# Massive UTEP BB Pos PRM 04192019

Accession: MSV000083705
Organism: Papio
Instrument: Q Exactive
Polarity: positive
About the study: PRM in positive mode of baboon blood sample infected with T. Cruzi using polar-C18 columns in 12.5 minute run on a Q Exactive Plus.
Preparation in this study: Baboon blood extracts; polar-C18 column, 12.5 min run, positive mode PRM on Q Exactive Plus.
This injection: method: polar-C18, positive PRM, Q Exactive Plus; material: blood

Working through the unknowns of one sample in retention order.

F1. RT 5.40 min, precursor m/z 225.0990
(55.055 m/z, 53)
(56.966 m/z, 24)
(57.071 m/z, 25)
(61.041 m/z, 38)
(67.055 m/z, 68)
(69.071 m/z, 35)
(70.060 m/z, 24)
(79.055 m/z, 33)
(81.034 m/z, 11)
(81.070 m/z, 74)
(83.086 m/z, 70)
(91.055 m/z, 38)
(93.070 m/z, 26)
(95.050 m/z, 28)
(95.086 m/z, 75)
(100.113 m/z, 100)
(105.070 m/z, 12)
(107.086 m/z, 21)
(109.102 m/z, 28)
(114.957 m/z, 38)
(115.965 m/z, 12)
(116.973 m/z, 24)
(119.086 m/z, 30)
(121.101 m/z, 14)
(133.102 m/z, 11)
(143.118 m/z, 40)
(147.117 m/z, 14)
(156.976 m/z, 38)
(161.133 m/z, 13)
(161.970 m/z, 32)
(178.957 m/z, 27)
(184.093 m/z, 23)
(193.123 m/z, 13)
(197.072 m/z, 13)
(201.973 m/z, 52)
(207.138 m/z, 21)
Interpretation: By mass alone: 133.102 C10H13+, 121.101 C9H13+, 119.086 C9H11+, 109.102 C8H13+, 107.086 C8H11+, 105.070 C8H9+, 100.113 C6H14N+, 95.086 C7H11+, 93.070 C7H9+, 91.055 C7H7+, 83.086 C6H11+, 81.070 C6H9+, 79.055 C6H7+, 69.071 C5H9+, 67.055 C5H7+, 57.071 C4H9+, 55.055 C4H7+. Often a marker: 91.055 (benzyl or tropylium); isomers are possible. No confident formula. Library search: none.

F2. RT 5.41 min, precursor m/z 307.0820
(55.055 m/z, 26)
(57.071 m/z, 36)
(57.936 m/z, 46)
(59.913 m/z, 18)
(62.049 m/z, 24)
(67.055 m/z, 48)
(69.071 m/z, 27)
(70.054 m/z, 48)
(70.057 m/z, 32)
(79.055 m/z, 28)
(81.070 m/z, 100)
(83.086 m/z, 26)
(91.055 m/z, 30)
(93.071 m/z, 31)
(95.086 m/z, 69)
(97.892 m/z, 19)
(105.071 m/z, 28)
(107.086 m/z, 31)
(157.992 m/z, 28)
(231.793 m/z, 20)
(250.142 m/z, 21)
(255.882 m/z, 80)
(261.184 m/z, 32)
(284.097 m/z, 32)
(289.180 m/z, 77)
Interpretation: Tentative composition C16H11N4O3+. This spectrum alone may not be enough to confirm it.

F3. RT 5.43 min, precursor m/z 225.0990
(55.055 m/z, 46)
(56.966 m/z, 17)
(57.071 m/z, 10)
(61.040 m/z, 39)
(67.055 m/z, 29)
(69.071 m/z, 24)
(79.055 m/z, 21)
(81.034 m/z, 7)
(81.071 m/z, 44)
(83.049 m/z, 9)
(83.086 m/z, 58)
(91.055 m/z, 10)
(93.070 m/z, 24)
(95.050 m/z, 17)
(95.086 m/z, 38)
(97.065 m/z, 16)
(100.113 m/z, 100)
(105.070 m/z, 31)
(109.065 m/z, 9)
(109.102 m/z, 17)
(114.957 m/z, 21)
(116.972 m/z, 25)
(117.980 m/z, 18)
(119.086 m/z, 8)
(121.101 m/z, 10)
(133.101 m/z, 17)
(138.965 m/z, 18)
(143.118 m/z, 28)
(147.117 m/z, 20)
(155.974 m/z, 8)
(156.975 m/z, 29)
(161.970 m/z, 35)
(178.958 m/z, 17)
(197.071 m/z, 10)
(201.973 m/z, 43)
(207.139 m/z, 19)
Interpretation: By mass alone: 133.101 C10H13+, 121.101 C9H13+, 109.102 C8H13+, 105.070 C8H9+, 100.113 C6H14N+, 95.086 C7H11+, 93.070 C7H9+, 91.055 C7H7+, 83.086 C6H11+, 81.071 C6H9+, 79.055 C6H7+, 69.071 C5H9+, 67.055 C5H7+, 57.071 C4H9+, 55.055 C4H7+. No confident formula. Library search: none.

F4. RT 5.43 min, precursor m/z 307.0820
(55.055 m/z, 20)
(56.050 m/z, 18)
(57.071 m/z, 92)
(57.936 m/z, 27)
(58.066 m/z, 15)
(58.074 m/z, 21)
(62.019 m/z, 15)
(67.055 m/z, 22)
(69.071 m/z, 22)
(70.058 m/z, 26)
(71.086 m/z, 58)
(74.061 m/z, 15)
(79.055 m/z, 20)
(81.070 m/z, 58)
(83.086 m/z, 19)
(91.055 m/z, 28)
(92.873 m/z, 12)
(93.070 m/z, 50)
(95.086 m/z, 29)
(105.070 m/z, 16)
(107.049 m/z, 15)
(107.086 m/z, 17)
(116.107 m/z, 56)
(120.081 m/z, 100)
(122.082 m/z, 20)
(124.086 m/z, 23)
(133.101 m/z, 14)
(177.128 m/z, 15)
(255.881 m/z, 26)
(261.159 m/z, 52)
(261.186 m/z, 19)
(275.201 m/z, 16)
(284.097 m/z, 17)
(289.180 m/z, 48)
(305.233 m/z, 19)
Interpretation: By mass alone: 122.082 C4H12NO3+, 120.081 C8H10N+, 107.086 C8H11+, 105.070 C8H9+, 95.086 C7H11+, 93.070 C7H9+, 91.055 C7H7+, 83.086 C6H11+, 81.070 C6H9+, 79.055 C6H7+, 74.061 C3H8NO+, 71.086 C5H11+, 69.071 C5H9+, 67.055 C5H7+, 58.066 C3H8N+, 57.071 C4H9+, 56.050 C3H6N+, 55.055 C4H7+. Often a marker: 120.081 (phenylalanine immonium), 91.055 (benzyl or tropylium); isomers are possible. No confident formula. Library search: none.

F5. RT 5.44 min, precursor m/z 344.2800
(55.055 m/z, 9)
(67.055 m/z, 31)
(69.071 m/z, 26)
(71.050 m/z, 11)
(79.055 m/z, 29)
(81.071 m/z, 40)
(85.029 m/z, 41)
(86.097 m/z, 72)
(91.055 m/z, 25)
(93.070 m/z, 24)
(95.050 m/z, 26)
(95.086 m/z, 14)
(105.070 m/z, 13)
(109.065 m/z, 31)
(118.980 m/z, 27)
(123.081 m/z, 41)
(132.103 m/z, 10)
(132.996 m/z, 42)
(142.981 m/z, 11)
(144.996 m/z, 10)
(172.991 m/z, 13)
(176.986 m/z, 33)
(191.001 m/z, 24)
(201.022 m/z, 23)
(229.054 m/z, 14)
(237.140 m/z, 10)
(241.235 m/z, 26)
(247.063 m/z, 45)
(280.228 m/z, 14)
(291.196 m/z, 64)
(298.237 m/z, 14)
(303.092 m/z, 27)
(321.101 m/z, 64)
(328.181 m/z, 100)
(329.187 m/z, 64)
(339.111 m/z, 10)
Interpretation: Tentative composition C19H38NO4+.

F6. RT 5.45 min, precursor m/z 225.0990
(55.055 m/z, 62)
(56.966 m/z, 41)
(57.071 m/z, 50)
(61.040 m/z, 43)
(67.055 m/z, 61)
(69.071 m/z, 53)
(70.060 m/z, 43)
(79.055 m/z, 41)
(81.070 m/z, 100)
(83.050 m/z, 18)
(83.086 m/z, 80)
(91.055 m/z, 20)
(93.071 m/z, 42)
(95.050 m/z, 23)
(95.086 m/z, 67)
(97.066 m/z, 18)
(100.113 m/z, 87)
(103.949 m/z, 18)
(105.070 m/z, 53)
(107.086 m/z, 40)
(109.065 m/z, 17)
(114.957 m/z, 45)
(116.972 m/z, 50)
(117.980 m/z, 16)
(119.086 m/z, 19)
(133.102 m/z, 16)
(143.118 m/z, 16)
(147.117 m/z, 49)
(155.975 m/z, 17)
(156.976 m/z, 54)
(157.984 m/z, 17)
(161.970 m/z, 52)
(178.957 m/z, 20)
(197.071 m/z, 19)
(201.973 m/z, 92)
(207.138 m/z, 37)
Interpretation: By mass alone: 133.102 C10H13+, 119.086 C9H11+, 107.086 C8H11+, 105.070 C8H9+, 100.113 C6H14N+, 95.086 C7H11+, 93.071 C7H9+, 91.055 C7H7+, 83.086 C6H11+, 81.070 C6H9+, 79.055 C6H7+, 69.071 C5H9+, 67.055 C5H7+, 57.071 C4H9+, 55.055 C4H7+. Often a marker: 91.055 (benzyl or tropylium); isomers are possible. No confident formula. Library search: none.

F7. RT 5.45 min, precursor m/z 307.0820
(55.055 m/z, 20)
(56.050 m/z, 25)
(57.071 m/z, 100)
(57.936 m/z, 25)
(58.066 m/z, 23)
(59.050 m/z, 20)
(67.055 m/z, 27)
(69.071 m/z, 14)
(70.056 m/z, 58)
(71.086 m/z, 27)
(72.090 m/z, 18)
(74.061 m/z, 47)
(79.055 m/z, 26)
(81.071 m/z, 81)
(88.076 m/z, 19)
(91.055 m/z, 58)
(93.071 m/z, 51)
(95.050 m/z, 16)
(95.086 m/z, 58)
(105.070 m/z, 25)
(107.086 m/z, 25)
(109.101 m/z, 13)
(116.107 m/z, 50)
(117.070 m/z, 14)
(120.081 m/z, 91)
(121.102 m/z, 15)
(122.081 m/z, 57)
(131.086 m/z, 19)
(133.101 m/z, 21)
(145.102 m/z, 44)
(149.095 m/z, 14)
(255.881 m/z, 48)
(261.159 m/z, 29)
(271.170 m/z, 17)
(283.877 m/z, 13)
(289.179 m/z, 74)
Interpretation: By mass alone: 145.102 C11H13+, 131.086 C10H11+, 122.081 C4H12NO3+, 121.102 C9H13+, 120.081 C8H10N+, 117.070 C9H9+, 109.101 C8H13+, 105.070 C8H9+, 95.086 C7H11+, 93.071 C7H9+, 91.055 C7H7+, 88.076 C4H10NO+, 81.071 C6H9+, 79.055 C6H7+, 74.061 C3H8NO+, 71.086 C5H11+, 69.071 C5H9+, 67.055 C5H7+, 59.050 C3H7O+, 58.066 C3H8N+, 57.071 C4H9+, 56.050 C3H6N+, 55.055 C4H7+. Often a marker: 120.081 (phenylalanine immonium), 91.055 (benzyl or tropylium); isomers are possible. No confident formula. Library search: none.

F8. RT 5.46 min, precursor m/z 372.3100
(55.019 m/z, 5) = C3H3O+
(67.055 m/z, 28) = C5H7+
(69.071 m/z, 18) = C5H9+
(79.055 m/z, 24) = C6H7+
(81.034 m/z, 8) = C5H5O+
(81.071 m/z, 27) = C6H9+
(86.097 m/z, 65) = C5H12N+
(91.055 m/z, 15) = C7H7+
(93.070 m/z, 21) = C7H9+
(95.050 m/z, 8) = C6H7O+
(95.086 m/z, 15) = C7H11+
(97.065 m/z, 13) = C6H9O+
(105.070 m/z, 7) = C8H9+
(107.050 m/z, 34) = C7H7O+
(107.086 m/z, 15) = C8H11+
(117.071 m/z, 10) = C9H9+
(119.086 m/z, 14) = C9H11+
(121.101 m/z, 21) = C9H13+
(123.080 m/z, 4) = C8H11O+
(131.086 m/z, 6) = C10H11+
(132.102 m/z, 42) = C6H14NO2+
(135.117 m/z, 22) = C10H15+
(137.046 m/z, 6)
(145.065 m/z, 6) = C10H9O+
(145.101 m/z, 26) = C11H13+
(147.117 m/z, 5) = C11H15+
(155.084 m/z, 5) = C12H11+
(161.131 m/z, 5) = C12H17+
(163.112 m/z, 31) = C11H15O+
(173.096 m/z, 24) = C12H13O+
(191.107 m/z, 14) = C12H15O2+
(227.128 m/z, 16)
(276.199 m/z, 5)
(308.222 m/z, 6)
(315.214 m/z, 7)
(354.228 m/z, 100)
Interpretation: Tentative composition C21H42NO4+. This scan alone may not settle the call.
